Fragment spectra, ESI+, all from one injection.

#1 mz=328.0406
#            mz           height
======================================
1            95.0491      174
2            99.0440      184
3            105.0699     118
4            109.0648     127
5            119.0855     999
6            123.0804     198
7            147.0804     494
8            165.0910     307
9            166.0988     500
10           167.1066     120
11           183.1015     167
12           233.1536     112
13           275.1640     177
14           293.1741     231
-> Ranked ion formulas (unconfirmed): C14H15ClNO4S+, score 0.36. By mass alone: 119.0855 C9H11+, 99.0440 C5H7O2+, 95.0491 C6H7O+. Observed at 6.9 min.

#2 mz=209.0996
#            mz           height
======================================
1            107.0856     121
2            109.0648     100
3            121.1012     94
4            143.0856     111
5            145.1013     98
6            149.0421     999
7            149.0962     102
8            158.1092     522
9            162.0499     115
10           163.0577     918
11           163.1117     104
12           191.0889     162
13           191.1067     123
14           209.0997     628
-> Fragment formulas: 191.0889 C12H15S+, 163.1117 C11H15O+, 163.0577 C10H11S+, 149.0421 C9H9S+, 143.0856 C11H11+, 107.0856 C8H11+. C12H17OS+; most likely C12H16OS as [M+H]+. No structure assigned. Observed at 7.0 min.

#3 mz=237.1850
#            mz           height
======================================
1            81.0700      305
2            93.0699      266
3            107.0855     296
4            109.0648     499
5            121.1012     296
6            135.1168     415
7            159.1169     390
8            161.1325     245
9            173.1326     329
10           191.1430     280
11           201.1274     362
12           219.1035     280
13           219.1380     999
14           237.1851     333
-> Fragment formulas: 159.1169 C12H15+, 135.1168 C10H15+, 109.0648 C7H9O+. C15H25O2+; most likely C15H24O2 as [M+H]+. No structure assigned. Observed at 7.0 min.

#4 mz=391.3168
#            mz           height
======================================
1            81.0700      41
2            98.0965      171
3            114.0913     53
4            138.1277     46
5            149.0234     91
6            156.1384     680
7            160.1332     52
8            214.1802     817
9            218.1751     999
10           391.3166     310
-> Ranked ion formulas (unconfirmed): C20H43N2O5+, score 0.65. Assuming C20H43N2O5+: assigned ions: 218.1751 C11H24NO3+, 214.1802 C12H24NO2+, 156.1384 C9H18NO+. Observed at 7.2 min.

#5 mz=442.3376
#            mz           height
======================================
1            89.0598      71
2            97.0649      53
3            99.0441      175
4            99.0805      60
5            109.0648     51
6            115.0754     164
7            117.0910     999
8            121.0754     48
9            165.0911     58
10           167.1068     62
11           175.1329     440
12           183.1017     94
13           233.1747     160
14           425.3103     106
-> Main product ions: 175.1329 C9H19O3+, 117.0910 C6H13O2+, 99.0441 C5H7O2+. Likely PPG (7), CC(O)COC(C)COC(C)COC(C)COC(C)COC(C)COC(C)CO or a close isomer (C21H44O8, [M+NH4]+). Likely class: Organooxygen compounds. Observed at 7.2 min.
Possible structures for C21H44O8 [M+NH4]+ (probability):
  PPG (7), CC(O)COC(C)COC(C)COC(C)COC(C)COC(C)COC(C)CO 0.43
  OCCCOCCCOCCCOCCCOCCCOCCCOCCCO 0.10
  CC(O)COCC(C)OCC(C)OCC(C)OCC(C)OCC(C)OCC(C)O 0.07
  something else 0.40

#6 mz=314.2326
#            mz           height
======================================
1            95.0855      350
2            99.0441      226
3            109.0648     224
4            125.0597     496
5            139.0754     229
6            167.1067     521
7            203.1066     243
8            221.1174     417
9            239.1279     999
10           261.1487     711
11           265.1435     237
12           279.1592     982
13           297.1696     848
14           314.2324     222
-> Tentative composition C17H32NO4+. A better scan would help confirm this. Some main peaks are unassigned, so the spectrum may be mixed. Observed at 7.2 min.

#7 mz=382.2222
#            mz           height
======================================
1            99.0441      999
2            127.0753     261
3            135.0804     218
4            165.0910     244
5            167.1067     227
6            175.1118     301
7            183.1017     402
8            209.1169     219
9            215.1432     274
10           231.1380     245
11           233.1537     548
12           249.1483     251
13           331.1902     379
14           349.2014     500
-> Tentative composition C20H32NO6+. Observed at 7.3 min.

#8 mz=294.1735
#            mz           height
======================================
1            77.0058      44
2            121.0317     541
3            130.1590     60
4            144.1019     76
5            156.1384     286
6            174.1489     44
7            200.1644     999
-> Fragments: 200.1644 C11H22NO2+, 121.0317 C4H9O2S+. C13H28NO4S+; most likely C13H27NO4S as [M+H]+. No structure assigned. Observed at 7.3 min.

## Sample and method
Source given for the study: environmental samples
Instrument: Q Exactive
Study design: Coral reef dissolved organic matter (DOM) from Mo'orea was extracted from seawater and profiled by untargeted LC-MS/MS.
Setting: coral reef, Mo'orea
Material: seawater DOM (PPL extract)
Method: Q Exactive LC-MS/MS, PPL extract
Project: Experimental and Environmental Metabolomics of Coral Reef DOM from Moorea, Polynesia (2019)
